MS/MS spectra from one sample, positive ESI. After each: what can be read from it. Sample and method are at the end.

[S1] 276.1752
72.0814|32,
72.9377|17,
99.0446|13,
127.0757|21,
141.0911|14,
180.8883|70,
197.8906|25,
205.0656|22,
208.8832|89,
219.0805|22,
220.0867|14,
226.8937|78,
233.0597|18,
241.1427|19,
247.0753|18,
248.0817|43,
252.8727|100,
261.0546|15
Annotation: Ion formula probably C20H22N+. Some main peaks are unassigned, so the spectrum may be mixed. Observed at 3.4 min.

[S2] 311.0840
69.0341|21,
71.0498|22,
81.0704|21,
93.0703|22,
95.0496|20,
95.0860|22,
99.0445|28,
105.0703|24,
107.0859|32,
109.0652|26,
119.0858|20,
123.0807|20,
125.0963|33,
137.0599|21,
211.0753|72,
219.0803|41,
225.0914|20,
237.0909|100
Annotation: Low-mass fragments fit 119.0858 C9H11+, 107.0859 C8H11+, 105.0703 C8H9+, 95.0860 C7H11+, 93.0703 C7H9+, 81.0704 C6H9+, 71.0498 C4H7O+, 69.0341 C4H5O+. Ranked ion formulas (unconfirmed): C18H16O3P+ 0.48; C19H16ClO2+ 0.45. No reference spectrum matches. Observed at 3.4 min.

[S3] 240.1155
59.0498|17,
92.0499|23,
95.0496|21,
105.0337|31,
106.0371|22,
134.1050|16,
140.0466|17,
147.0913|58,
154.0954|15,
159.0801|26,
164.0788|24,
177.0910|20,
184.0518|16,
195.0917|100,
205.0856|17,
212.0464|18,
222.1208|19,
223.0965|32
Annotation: Precursor loses C4H8 to 184.0518. Low-mass fragments fit 147.0913 C9H11N2+, 92.0499 C6H6N+, 59.0498 C3H7O+. No confident formula. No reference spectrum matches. Observed at 3.4 min.

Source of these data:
Source given for the study: chemicals
Instrument: Q Exactive Plus
Study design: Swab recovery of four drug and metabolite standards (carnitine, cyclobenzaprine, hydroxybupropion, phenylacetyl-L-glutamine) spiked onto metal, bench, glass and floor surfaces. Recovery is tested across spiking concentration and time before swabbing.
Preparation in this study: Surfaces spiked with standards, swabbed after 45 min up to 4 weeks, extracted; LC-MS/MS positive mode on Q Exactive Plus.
Material: hydroxybupropion
Dose: 0.0001 uM
Time: 2880 min
Setting: Metal surface
Data set: Swabbing Project Massive Documents data
Tags: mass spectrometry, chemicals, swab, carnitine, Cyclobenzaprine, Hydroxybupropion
